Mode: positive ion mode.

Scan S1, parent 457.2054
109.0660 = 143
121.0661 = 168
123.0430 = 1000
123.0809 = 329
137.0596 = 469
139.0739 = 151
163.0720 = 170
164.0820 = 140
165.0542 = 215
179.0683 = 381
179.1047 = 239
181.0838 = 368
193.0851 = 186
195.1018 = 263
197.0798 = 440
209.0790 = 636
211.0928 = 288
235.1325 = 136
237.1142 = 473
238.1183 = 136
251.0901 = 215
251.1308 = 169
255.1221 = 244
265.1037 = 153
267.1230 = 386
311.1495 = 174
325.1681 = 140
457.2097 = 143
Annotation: Losses from the precursor: C6H10O4 to 311.1495. Fragments with one fitting formula: 121.0661 C8H9O+, 109.0660 C7H9O+. No formula scored well. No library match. RT = 10.4 min

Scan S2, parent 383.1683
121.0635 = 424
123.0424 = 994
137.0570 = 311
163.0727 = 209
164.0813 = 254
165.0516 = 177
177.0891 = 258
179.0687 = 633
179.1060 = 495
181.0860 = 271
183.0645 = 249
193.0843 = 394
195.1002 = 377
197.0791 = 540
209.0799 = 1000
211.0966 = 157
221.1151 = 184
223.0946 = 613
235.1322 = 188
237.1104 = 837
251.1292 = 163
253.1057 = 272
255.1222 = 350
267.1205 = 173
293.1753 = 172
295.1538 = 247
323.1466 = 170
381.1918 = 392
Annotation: C17H28NaO8+; most likely C17H28O8 as [M+Na]+. No structure assigned. RT = 12.9 min.
Fragment ions: 295.1538 C14H24NaO5+; 255.1222 C11H20NaO5+; 253.1057 C11H18NaO5+; 251.1292 C14H19O4+; 237.1104 C11H18NaO4+; 235.1322 C12H20NaO3+; 223.0946 C10H16NaO4+; 211.0966 C9H16NaO4+; 209.0799 C9H14NaO4+; 197.0791 C8H14NaO4+; 195.1002 C9H16NaO3+; 193.0843 C9H14NaO3+; 183.0645 C7H12NaO4+; 179.1060 C9H16NaO2+; 179.0687 C8H12NaO3+; 177.0891 C9H14NaO2+; 121.0635 C6H10NaO+

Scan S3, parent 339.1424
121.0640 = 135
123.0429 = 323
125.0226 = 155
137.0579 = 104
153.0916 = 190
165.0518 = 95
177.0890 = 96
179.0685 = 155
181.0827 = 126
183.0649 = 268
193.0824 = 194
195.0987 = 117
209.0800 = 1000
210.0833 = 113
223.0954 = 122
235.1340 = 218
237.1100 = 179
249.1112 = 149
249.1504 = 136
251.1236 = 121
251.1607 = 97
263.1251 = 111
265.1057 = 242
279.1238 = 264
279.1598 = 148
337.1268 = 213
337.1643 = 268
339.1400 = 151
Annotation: Best ion formula, uncertain: C15H24NaO7+. The call may need more than this one scan. RT = 13.1 min.
Fragment ions: 339.1400 C15H24NaO7+ precursor; 265.1057 C12H18NaO5+; 249.1112 C12H18NaO4+; 235.1340 C14H19O3+; 223.0954 C10H16NaO4+; 209.0800 C9H14NaO4+; 183.0649 C7H12NaO4+; 179.0685 C8H12NaO3+; 177.0890 C9H14NaO2+; 153.0916 C9H13O2+; 137.0579 C6H10NaO2+; 125.0226 C4H6NaO3+; 121.0640 C6H10NaO+

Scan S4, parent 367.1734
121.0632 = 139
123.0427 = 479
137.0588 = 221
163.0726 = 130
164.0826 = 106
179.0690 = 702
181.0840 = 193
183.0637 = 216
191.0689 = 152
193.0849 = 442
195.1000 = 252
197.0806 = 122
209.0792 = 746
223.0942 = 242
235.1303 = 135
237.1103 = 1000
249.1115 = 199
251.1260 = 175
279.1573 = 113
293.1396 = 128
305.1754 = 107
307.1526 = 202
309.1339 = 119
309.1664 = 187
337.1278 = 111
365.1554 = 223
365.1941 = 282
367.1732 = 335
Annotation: Best ion formula, uncertain: C17H28NaO7+. The call may need more than this one scan. RT = 12.3 min.
Fragment ions: 367.1732 C17H28NaO7+ precursor; 337.1278 C15H22NaO7+; 307.1526 C15H24NaO5+; 305.1754 C16H26NaO4+; 279.1573 C14H24NaO4+; 251.1260 C12H20NaO4+; 249.1115 C12H18NaO4+; 237.1103 C11H18NaO4+; 209.0792 C9H14NaO4+; 197.0806 C8H14NaO4+; 195.1000 C9H16NaO3+; 193.0849 C9H14NaO3+; 191.0689 C9H12NaO3+; 183.0637 C7H12NaO4+; 181.0840 C8H14NaO3+; 179.0690 C8H12NaO3+; 137.0588 C6H10NaO2+; 121.0632 C6H10NaO+

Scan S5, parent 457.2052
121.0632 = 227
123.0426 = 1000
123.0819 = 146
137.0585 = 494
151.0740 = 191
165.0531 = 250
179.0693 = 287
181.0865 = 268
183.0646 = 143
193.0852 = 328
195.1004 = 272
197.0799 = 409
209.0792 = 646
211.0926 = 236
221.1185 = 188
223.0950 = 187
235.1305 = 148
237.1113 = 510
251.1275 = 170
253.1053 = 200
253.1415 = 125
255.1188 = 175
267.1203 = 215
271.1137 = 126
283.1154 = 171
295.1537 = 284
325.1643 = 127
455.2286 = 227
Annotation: C20H34NaO10+; most likely C20H34O10 as [M+Na]+. No structure assigned. RT = 13.1 min.
Fragment ions: 325.1643 C15H26NaO6+; 295.1537 C14H24NaO5+; 253.1415 C12H22NaO4+; 253.1053 C11H18NaO5+; 251.1275 C12H20NaO4+; 237.1113 C11H18NaO4+; 223.0950 C10H16NaO4+; 221.1185 C13H17O3+; 209.0792 C9H14NaO4+; 197.0799 C8H14NaO4+; 195.1004 C9H16NaO3+; 193.0852 C9H14NaO3+; 183.0646 C7H12NaO4+; 181.0865 C10H13O3+; 179.0693 C8H12NaO3+; 165.0531 C7H10NaO3+; 151.0740 C7H12NaO2+; 137.0585 C6H10NaO2+; 123.0819 C8H11O+; 121.0632 C6H10NaO+

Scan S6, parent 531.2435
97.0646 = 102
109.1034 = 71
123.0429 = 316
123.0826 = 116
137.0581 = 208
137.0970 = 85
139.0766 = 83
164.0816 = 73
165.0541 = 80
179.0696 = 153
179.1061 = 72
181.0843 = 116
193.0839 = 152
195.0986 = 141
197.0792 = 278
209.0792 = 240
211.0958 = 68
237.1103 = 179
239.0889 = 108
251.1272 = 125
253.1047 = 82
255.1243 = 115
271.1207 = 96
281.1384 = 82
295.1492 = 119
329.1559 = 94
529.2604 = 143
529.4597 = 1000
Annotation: No formula scored well. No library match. RT = 10.5 min

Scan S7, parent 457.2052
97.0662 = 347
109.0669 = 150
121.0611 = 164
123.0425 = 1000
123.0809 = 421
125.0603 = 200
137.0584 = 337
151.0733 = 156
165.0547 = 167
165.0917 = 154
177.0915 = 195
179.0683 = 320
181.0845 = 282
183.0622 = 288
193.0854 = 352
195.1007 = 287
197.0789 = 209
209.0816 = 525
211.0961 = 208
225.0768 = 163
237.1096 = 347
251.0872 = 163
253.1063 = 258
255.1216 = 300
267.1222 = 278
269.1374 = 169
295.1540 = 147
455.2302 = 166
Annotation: Losses from the precursor: C6H10O5 to 295.1540. Fragments with one fitting formula: 97.0662 C6H9O+. No formula scored well. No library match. RT = 10.9 min

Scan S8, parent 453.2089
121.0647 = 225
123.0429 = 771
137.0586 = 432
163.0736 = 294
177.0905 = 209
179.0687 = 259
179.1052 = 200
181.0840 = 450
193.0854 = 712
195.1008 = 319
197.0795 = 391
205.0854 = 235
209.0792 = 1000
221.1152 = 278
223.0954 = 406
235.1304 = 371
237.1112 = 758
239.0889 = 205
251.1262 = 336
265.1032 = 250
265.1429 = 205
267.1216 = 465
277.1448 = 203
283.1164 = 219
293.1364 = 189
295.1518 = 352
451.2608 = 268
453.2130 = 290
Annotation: C21H34NaO9+; most likely C21H34O9 as [M+Na]+. No structure assigned. RT = 12.2 min.
Fragment ions: 453.2130 C21H34NaO9+ precursor; 283.1164 C12H20NaO6+; 277.1448 C16H21O4+; 267.1216 C12H20NaO5+; 265.1429 C13H22NaO4+; 251.1262 C12H20NaO4+; 237.1112 C11H18NaO4+; 223.0954 C10H16NaO4+; 221.1152 C11H18NaO3+; 209.0792 C9H14NaO4+; 205.0854 C10H14NaO3+; 197.0795 C8H14NaO4+; 195.1008 C9H16NaO3+; 193.0854 C9H14NaO3+; 181.0840 C8H14NaO3+; 179.1052 C9H16NaO2+; 179.0687 C8H12NaO3+; 177.0905 C9H14NaO2+; 163.0736 C8H12NaO2+; 137.0586 C6H10NaO2+; 121.0647 C8H9O+

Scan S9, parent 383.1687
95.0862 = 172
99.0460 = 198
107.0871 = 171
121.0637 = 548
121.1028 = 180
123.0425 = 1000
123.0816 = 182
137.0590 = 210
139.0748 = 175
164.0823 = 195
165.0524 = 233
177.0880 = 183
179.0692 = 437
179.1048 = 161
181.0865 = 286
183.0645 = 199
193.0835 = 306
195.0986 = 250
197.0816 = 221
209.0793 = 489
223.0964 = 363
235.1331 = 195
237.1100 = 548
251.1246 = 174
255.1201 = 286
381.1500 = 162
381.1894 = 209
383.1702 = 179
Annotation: C17H28NaO8+; most likely C17H28O8 as [M+Na]+. No structure assigned. RT = 10.3 min.
Fragment ions: 383.1702 C17H28NaO8+ precursor; 235.1331 C12H20NaO3+; 223.0964 C10H16NaO4+; 209.0793 C9H14NaO4+; 197.0816 C10H13O4+; 183.0645 C7H12NaO4+; 181.0865 C10H13O3+; 179.1048 C9H16NaO2+; 179.0692 C8H12NaO3+; 139.0748 C6H12NaO2+; 137.0590 C6H10NaO2+; 123.0816 C8H11O+; 121.1028 C9H13+; 121.0637 C6H10NaO+; 107.0871 C8H11+; 95.0862 C7H11+

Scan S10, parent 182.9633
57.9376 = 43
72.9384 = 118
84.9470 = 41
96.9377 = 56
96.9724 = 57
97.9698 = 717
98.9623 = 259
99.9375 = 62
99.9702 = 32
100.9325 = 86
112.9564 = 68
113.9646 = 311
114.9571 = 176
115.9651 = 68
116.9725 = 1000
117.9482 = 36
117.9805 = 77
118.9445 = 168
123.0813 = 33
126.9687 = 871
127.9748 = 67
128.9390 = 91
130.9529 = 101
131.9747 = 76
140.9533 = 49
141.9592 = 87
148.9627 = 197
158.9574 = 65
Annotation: Reads as inorganic or metal-containing ion. RT = 13.2 min

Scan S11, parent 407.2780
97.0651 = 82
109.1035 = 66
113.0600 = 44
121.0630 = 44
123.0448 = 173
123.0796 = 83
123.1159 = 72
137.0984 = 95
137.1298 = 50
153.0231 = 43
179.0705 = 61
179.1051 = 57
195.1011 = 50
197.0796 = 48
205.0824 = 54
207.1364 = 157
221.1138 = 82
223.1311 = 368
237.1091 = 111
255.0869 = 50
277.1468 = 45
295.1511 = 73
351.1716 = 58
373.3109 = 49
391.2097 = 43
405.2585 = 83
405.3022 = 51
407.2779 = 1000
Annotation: Best ion formula, uncertain: C22H40NaO5+. RT = 8.1 min.
Fragment ions: 407.2779 C22H40NaO5+ precursor; 223.1311 C11H20NaO3+; 207.1364 C11H20NaO2+; 197.0796 C8H14NaO4+; 195.1011 C9H16NaO3+; 179.1051 C9H16NaO2+; 123.0796 C6H12NaO+; 121.0630 C6H10NaO+; 113.0600 C6H9O2+; 97.0651 C6H9O+

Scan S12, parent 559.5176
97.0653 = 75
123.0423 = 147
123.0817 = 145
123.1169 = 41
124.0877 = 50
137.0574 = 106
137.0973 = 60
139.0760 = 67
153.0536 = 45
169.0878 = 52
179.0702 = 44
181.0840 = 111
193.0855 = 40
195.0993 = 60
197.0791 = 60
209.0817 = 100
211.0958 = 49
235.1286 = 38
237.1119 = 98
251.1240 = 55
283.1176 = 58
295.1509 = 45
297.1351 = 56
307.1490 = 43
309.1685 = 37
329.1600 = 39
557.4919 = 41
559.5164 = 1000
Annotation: Fragments with one fitting formula: 137.0973 C9H13O+, 123.1169 C9H15+, 123.0817 C8H11O+. No formula scored well. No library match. RT = 11.8 min

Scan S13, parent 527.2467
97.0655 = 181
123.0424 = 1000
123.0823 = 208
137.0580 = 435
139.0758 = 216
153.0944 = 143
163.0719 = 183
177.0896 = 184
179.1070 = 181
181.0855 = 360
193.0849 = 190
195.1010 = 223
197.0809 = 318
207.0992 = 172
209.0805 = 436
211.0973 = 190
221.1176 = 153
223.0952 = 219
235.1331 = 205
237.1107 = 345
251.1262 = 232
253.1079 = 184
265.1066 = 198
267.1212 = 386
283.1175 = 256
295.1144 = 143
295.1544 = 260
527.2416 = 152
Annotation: Fragments with one fitting formula: 123.0823 C8H11O+. Tentative formulas, best first: C24H40NaO11+ (score 0.15, explains 100%). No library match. RT = 10.3 min

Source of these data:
Source given for the study: Homo sapiens
Mass spectrometer: maXis
Run details: material: potatoes; method: C18 RP-UHPLC, positive polarity, Bruker maXis Impact; extract: ethanol
Dataset: CIAO C18-LC-MS/MS Positive Polarity
Repository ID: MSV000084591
